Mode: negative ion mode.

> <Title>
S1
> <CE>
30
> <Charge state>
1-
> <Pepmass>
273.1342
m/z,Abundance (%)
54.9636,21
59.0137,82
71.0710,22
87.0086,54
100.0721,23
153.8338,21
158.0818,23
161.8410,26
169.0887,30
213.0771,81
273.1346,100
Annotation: Ion formula C13H21O6-; adduct and structure open. A better scan would help confirm this. Estimated probability 0.98. The spectrum may be mixed. Retention 140 s.
Assigned peaks: 273.1346 precursor; 213.0771 C10H13O5-; 87.0086 C3H3O3-; 59.0137 C2H3O2-

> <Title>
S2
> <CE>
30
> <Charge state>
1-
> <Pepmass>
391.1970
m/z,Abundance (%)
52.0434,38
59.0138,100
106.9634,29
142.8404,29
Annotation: Tentative composition C18H31O9-. A better scan would help confirm this. Estimated probability 0.86. Retention 113 s.
Assigned peaks: 59.0138 C2H3O2-

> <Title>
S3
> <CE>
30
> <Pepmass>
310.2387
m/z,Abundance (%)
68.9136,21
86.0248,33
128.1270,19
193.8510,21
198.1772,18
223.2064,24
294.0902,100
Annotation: Tentative composition C18H32NO3-. Another ion of the same compound would help confirm this. Much of the strong signal is not assigned to this ion. The spectrum may be mixed. Retention 136 s.

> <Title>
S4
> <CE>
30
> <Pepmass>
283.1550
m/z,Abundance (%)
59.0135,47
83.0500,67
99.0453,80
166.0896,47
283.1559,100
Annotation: Tentative composition C15H23O5-. Estimated probability 0.90. The spectrum may be mixed. Retention 146 s.
Assigned peaks: 283.1559 precursor; 99.0453 C5H7O2-; 83.0500 C5H7O-; 59.0135 C2H3O2-

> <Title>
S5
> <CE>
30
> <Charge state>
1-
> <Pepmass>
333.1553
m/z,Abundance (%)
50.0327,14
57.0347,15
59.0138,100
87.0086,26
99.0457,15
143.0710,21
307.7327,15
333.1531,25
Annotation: Ion formula C15H25O8-; adduct and structure open. A better scan would help confirm this. Estimated probability 0.96. Retention 108 s.
Assigned peaks: 333.1531 precursor; 143.0710 C7H11O3-; 99.0457 C5H7O2-; 87.0086 C3H3O3-; 59.0138 C2H3O2-; 57.0347 C3H5O-

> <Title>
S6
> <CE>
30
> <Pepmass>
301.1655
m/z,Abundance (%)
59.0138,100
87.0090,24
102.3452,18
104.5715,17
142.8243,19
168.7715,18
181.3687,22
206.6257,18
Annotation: Ion formula C15H25O6-; adduct and structure open. Estimated probability 0.95. The spectrum may be mixed. Retention 108 s.
Assigned peaks: 87.0090 C3H3O3-; 59.0138 C2H3O2-

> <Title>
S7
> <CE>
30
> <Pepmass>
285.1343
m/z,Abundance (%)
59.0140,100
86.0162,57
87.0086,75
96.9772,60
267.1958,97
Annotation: Tentative composition C14H21O6-. A better scan would help confirm this. Estimated probability 0.89. The spectrum may be mixed. Retention 148 s.
Assigned peaks: 87.0086 C3H3O3-; 59.0140 C2H3O2-
Candidates for C14H22O6 [M-H]-, with the chance of each: 2-(3,7-dimethylocta-2,6-dienoxy)-3-hydroxybutanedioic acid, CC(C)=CCCC(C)=CCOC(C(=O)O)C(O)C(=O)O: 0.15; none of these: 0.85

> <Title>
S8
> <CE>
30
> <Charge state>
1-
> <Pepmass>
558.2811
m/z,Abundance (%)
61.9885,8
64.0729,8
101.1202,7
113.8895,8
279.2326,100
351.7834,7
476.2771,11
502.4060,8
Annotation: Formula candidates: C29H40N3O8- (54% of fragment height). Retention 149 s.

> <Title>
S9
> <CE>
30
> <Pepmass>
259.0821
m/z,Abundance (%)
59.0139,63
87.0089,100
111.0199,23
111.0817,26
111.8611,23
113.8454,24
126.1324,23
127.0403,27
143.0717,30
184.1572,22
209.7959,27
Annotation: Tentative composition C11H15O7-. Estimated probability 0.86. The spectrum may be mixed. Retention 119 s.
Assigned peaks: 143.0717 C7H11O3-; 127.0403 C6H7O3-; 111.0817 C7H11O-; 87.0089 C3H3O3-; 59.0139 C2H3O2-
Candidates for C11H16O7 [M-H]-, with the chance of each: CC(=O)OC1C(C)OC(O)(C(C)=O)C1(O)C(C)=O: 0.10; CC(=O)C1(O)OC(C)C(O)(C(C)=O)C1(O)C(C)=O: 0.05; 2-acetyl-3-acetyloxy-2-ethylpentanedioic acid, CCC(C(C)=O)(C(=O)O)C(CC(=O)O)OC(C)=O: 0.04; none of these: 0.81

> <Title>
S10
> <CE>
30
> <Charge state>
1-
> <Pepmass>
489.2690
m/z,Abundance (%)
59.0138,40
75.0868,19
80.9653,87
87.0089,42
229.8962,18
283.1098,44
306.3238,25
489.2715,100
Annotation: Unassigned. The spectrum may be mixed. Retention 142 s.

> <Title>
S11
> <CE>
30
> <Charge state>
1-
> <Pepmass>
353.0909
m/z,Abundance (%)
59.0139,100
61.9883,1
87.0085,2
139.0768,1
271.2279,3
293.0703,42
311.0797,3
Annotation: Precursor loses C2H4O2 to 293.0703. Formula candidates: C13H21O9S- (88% of fragment height). If right, neutral C13H22O9S, [M-H]-. Under C13H21O9S-: peaks explained: 293.0703 C11H17O7S-, 59.0139 C2H3O2-. Retention 102 s.

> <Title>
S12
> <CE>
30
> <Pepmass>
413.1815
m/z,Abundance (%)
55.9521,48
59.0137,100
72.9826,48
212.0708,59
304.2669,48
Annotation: Tentative composition C20H29O9-. Another ion of the same compound would help confirm this. The spectrum may be mixed. Retention 127 s.

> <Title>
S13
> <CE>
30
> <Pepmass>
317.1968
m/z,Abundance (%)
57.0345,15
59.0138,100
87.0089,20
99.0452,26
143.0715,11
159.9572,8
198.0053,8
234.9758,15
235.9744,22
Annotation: Tentative composition C16H29O6-. Estimated probability 0.61. The spectrum may be mixed. Retention 127 s.
Assigned peaks: 143.0715 C7H11O3-; 99.0452 C5H7O2-; 87.0089 C3H3O3-; 59.0138 C2H3O2-; 57.0345 C3H5O-

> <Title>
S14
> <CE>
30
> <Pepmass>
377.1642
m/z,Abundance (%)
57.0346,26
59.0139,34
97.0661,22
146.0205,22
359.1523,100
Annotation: Formula candidates: C17H29O7S- (84% of fragment height). The spectrum may be mixed. Retention 149 s.

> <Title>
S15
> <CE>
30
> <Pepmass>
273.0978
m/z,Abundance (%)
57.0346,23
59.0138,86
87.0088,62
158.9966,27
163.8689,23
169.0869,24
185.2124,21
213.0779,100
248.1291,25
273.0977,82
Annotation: Ion formula C12H17O7-; adduct and structure open. A better scan would help confirm this. The spectrum may be mixed. Retention 120 s.

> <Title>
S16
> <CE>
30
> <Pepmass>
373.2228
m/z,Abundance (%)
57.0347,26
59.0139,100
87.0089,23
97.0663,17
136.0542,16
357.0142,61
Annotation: Unknown. The spectrum may be mixed. Retention 146 s.

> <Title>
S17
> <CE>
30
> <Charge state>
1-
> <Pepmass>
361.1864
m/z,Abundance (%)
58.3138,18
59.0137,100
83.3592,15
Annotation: Ion formula C17H29O8-; adduct and structure open. A better scan would help confirm this. Estimated probability 0.97. The spectrum may be mixed. Retention 104 s.
Assigned peaks: 59.0137 C2H3O2-

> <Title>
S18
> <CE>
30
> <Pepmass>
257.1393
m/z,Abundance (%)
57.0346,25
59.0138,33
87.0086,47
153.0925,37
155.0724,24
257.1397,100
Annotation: Tentative composition C13H21O5-. Estimated probability 0.84. The spectrum may be mixed. Retention 143 s.
Assigned peaks: 257.1397 precursor; 153.0925 C9H13O2-; 87.0086 C3H3O3-; 59.0138 C2H3O2-; 57.0346 C3H5O-

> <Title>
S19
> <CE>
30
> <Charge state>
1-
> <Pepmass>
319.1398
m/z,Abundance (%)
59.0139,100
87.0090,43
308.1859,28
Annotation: Tentative composition C14H23O8-. Estimated probability 0.83. The spectrum may be mixed. Retention 136 s.
Assigned peaks: 87.0090 C3H3O3-; 59.0139 C2H3O2-

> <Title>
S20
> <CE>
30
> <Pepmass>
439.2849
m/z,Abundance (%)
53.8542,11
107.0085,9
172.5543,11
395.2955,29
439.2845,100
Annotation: Ion formula C28H39O4-; adduct and structure open. A better scan would help confirm this. Retention 127 s.

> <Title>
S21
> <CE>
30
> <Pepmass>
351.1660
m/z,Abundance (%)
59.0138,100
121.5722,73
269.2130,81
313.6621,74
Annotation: Tentative composition C15H27O9-. A better scan would help confirm this. Much of the strong signal is not assigned to this ion. Retention 136 s.

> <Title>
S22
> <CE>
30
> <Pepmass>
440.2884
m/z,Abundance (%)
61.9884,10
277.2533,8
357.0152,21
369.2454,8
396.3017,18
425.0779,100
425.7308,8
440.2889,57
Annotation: Tentative composition C28H39O4-. What was isolated is the M+1 isotope of that ion. Retention 140 s.

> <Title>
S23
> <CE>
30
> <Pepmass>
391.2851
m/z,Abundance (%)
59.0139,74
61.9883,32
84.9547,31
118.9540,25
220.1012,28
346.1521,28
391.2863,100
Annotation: Ion formula C24H39O4-; adduct and structure open. A better scan would help confirm this. The spectrum may be mixed. Retention 106 s.

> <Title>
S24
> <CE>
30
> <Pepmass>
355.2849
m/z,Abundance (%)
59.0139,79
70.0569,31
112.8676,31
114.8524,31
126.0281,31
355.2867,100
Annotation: Ion formula C21H39O4-; adduct and structure open. The spectrum may be mixed. Retention 133 s.

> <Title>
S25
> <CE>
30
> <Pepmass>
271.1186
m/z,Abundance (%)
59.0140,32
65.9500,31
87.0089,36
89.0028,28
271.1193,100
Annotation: Tentative composition C13H19O6-. Estimated probability 0.85. The spectrum may be mixed. Retention 108 s.
Assigned peaks: 271.1193 precursor; 87.0089 C3H3O3-; 59.0140 C2H3O2-

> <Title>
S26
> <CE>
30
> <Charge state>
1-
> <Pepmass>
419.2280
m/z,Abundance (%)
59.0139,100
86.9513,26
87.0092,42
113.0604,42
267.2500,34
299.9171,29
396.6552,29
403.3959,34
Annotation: Ion formula C20H35O9-; adduct and structure open. A better scan would help confirm this. Estimated probability 0.92. The spectrum may be mixed. Retention 101 s.
Assigned peaks: 113.0604 C6H9O2-; 87.0092 C3H3O3-; 59.0139 C2H3O2-

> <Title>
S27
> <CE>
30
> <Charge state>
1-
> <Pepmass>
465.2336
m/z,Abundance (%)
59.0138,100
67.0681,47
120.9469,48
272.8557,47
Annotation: Ion formula C21H37O11-; adduct and structure open. Another ion of the same compound would help confirm this. Much of the strong signal is not assigned to this ion. The spectrum may be mixed. Retention 104 s.

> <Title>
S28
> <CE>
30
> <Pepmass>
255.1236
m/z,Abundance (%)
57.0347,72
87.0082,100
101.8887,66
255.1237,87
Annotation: Tentative composition C13H19O5-. Estimated probability 0.87. The spectrum may be mixed. Retention 103 s.
Assigned peaks: 255.1237 precursor; 87.0082 C3H3O3-; 57.0347 C3H5O-

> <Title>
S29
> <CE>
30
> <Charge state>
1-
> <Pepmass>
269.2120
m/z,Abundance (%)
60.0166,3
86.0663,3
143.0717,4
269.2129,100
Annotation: Tentative composition C16H29O3-. Retention 113 s.

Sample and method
Organism or sample type: Caenorhabditis elegans
Instrument: Thermo Orbitrap ID-X Tribrid
Study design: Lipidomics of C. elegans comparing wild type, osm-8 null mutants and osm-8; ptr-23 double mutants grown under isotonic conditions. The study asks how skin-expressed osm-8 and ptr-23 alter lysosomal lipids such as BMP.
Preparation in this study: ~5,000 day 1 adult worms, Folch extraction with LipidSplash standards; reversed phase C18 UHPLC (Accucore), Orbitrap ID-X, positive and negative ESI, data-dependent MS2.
Run details: time: day 1 adult; material: whole worms (day 1 adults); method: negative mode lipidomics, C18; genotype: osm-8(dr170) ptr-23(dr180) double mutant; medium: NGM plates with OP50, 51 mM NaCl
Data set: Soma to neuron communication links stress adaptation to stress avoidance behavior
